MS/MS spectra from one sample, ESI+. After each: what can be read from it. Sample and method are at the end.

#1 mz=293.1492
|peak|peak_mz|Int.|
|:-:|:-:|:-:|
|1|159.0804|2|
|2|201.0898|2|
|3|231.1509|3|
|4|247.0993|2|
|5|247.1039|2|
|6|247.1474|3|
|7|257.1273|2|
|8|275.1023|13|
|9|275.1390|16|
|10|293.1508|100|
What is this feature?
Formula: undetermined. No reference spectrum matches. Retention time: 152 s.

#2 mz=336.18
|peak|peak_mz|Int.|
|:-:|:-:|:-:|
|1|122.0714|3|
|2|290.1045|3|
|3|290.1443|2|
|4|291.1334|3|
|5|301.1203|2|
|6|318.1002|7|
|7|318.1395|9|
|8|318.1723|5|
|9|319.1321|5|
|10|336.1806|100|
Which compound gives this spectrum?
Fragments with one fitting formula: 122.0714 C6H8N3+. Formula: undetermined. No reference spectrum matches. Retention time: 161 s.

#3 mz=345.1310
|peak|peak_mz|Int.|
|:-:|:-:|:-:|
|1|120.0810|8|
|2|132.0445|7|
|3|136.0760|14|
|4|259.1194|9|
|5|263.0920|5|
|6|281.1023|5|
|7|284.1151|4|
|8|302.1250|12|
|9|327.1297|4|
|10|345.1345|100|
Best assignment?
Likely calcium adduct ion: CaC11H26N2O6Na+. Retention time: 155 s.

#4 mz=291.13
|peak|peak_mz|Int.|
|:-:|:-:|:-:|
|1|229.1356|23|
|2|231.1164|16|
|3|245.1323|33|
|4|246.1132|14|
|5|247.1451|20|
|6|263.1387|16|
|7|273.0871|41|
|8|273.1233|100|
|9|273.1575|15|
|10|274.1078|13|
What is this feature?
Formula: undetermined. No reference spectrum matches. Retention time: 161 s.

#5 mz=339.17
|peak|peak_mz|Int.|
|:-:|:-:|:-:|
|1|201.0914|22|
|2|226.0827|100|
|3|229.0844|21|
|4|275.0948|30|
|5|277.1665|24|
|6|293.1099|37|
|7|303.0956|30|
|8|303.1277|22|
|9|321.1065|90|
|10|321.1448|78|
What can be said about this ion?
Formula: undetermined. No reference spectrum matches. Retention time: 151 s.

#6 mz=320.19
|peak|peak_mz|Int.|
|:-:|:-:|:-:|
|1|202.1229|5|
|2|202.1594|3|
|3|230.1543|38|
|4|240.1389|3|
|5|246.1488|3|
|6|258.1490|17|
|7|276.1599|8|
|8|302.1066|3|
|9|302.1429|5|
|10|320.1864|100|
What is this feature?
Likely calcium adduct ion: CaC17H30NO2+. Retention time: 162 s.

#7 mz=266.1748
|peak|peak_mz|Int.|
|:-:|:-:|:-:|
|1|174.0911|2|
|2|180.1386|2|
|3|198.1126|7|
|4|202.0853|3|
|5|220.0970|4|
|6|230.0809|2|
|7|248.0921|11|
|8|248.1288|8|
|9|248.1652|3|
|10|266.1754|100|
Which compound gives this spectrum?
Formula: undetermined. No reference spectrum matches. Retention time: 152 s.

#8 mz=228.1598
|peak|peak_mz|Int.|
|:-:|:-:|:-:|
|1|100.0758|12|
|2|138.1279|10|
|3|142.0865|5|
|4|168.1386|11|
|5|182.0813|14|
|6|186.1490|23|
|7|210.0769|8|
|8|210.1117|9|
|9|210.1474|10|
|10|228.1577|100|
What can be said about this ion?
Fragments with one fitting formula: 168.1386 C10H18NO+, 142.0865 C7H12NO2+, 138.1279 C9H16N+, 100.0758 C5H10NO+. Formula: undetermined. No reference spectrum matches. Retention time: 159 s.

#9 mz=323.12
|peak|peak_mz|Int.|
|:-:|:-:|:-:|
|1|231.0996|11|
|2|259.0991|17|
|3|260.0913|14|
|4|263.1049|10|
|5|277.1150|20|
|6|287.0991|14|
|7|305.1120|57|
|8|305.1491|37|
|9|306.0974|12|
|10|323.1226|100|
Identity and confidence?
Formula: undetermined. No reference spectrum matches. Retention time: 170 s.

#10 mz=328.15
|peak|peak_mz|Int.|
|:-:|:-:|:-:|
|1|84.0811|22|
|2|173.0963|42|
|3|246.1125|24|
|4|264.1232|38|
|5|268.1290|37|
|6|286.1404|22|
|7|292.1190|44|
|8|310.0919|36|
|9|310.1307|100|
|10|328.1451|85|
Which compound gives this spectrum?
Reads as metal adduct ion. Retention time: 151 s.

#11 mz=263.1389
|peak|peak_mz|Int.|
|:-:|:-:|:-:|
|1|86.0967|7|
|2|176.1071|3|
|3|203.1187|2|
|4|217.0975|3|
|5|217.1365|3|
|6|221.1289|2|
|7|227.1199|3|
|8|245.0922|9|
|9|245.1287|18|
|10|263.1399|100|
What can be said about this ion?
Fragments with one fitting formula: 86.0967 C5H12N+. Formula: undetermined. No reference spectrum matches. Retention time: 155 s.

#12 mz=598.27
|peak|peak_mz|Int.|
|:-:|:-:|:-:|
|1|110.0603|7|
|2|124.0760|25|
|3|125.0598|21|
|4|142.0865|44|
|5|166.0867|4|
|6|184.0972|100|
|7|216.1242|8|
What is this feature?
Fragments with one fitting formula: 142.0865 C7H12NO2+, 125.0598 C7H9O2+, 124.0760 C7H10NO+, 110.0603 C6H8NO+. Formula: undetermined. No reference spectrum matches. Retention time: 165 s.

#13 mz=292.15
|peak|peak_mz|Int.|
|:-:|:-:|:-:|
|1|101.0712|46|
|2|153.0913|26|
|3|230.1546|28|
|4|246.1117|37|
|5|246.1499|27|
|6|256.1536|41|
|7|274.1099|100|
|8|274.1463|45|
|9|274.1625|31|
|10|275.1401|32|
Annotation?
Fragments with one fitting formula: 101.0712 C4H9N2O+. Formula: undetermined. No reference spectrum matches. Retention time: 157 s.

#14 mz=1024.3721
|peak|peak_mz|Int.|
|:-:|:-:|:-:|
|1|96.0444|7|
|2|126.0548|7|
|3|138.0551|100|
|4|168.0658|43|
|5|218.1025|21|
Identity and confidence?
Fragments with one fitting formula: 168.0658 C8H10NO3+, 138.0551 C7H8NO2+, 126.0548 C6H8NO2+, 96.0444 C5H6NO+. Formula: undetermined. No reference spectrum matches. Retention time: 152 s.

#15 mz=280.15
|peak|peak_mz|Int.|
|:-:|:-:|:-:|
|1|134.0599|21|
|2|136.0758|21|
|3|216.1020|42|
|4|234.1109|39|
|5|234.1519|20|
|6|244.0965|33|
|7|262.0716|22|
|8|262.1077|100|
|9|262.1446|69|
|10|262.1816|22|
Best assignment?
Formula: undetermined. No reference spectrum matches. Retention time: 156 s.

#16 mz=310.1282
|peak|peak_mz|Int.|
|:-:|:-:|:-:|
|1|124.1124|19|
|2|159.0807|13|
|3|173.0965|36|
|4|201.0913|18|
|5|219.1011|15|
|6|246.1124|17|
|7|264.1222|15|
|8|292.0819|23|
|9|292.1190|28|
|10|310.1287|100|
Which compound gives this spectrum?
Fragments with one fitting formula: 124.1124 C8H14N+. Formula: undetermined. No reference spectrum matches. Retention time: 167 s.

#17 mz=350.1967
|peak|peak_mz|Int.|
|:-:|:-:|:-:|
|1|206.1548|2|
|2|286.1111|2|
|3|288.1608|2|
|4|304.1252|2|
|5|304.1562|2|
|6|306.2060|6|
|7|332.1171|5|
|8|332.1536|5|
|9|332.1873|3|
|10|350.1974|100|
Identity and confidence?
Formula: undetermined. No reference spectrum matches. Retention time: 166 s.

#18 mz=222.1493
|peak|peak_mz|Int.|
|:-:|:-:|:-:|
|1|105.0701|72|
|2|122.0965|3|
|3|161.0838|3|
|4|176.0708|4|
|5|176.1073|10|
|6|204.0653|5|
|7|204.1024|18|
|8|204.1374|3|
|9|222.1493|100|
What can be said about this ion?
Fragments with one fitting formula: 105.0701 C8H9+. Formula: undetermined. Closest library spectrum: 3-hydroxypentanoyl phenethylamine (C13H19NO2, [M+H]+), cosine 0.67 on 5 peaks; too weak to name it. Retention time: 168 s.

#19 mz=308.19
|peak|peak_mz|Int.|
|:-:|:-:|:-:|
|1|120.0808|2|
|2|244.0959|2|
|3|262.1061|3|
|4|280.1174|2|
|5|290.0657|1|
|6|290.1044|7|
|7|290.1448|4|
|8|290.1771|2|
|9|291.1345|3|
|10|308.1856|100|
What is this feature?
Fragments with one fitting formula: 120.0808 C8H10N+. Formula: undetermined. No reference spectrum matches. Retention time: 158 s.

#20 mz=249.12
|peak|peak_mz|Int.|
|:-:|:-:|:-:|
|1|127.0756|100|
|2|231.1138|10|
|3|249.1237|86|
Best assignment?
Fragments with one fitting formula: 127.0756 C7H11O2+. Formula: undetermined. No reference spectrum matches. Retention time: 154 s.

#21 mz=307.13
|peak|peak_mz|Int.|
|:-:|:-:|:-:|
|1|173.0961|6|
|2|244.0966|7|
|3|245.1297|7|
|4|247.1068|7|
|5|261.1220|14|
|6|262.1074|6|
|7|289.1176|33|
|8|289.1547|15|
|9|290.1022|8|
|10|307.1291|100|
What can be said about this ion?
Formula: undetermined. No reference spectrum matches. Retention time: 168 s.

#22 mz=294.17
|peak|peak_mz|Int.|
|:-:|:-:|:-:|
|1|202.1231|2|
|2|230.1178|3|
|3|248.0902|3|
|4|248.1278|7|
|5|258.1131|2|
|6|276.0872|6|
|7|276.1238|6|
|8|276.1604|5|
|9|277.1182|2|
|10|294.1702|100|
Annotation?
Formula: undetermined. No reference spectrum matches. Retention time: 159 s.

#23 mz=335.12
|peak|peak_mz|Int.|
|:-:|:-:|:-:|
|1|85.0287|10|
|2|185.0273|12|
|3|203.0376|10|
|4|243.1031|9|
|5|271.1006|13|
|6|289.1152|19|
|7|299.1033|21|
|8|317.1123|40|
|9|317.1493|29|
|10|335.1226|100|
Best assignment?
Fragments with one fitting formula: 85.0287 C4H5O2+. Formula: undetermined. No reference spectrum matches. Retention time: 166 s.

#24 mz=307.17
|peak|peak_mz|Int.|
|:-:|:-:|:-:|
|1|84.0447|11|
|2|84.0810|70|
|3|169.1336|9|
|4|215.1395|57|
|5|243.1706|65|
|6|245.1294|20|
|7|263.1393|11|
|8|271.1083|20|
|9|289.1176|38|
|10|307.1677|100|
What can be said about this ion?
Fragments with one fitting formula: 169.1336 C9H17N2O+, 84.0810 C5H10N+, 84.0447 C4H6NO+. Formula: undetermined. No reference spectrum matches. Retention time: 154 s.

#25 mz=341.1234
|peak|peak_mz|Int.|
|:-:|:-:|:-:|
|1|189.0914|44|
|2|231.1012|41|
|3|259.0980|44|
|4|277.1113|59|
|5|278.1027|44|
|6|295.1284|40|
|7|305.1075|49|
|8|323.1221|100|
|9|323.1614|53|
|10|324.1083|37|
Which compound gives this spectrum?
Formula: undetermined. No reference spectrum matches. Retention time: 157 s.

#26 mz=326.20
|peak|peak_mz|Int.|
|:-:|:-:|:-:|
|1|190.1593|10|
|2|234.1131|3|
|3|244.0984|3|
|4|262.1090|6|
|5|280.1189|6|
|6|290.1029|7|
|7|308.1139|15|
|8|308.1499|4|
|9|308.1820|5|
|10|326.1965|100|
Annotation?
Formula: undetermined. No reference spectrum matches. Retention time: 155 s.

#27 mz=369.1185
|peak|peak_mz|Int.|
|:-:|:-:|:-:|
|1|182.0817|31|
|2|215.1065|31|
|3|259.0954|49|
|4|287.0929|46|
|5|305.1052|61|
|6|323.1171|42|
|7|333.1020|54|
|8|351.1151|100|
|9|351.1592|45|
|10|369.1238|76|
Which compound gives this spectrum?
Formula: undetermined. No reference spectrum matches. Retention time: 157 s.

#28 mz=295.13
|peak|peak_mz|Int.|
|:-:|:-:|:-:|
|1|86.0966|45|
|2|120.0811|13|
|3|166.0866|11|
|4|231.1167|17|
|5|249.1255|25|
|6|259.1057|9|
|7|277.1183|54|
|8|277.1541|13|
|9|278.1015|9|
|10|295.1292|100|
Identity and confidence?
Fragments with one fitting formula: 166.0866 C9H12NO2+, 120.0811 C8H10N+, 86.0966 C5H12N+. Formula: undetermined. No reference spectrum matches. Retention time: 160 s.

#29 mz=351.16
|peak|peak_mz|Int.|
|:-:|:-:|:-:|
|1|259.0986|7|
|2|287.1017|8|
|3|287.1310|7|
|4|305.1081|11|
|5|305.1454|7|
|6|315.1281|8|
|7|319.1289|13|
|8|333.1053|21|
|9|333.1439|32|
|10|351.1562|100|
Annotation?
Likely calcium adduct ion: CaC16H27N2O4+. Retention time: 167 s.

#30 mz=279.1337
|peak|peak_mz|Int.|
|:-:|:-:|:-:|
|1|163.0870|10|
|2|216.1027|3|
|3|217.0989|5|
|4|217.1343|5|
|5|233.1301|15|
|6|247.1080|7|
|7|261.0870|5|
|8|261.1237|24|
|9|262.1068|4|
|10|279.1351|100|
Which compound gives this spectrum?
Formula: undetermined. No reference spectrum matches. Retention time: 156 s.

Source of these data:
Source given for the study: environmental samples
MS platform: Q Exactive
Extract: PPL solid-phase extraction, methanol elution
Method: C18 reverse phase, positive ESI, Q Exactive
Latitude and longitude as deposited: 34.85 N, 121.52 W
Material: seawater dissolved organic matter
Dataset: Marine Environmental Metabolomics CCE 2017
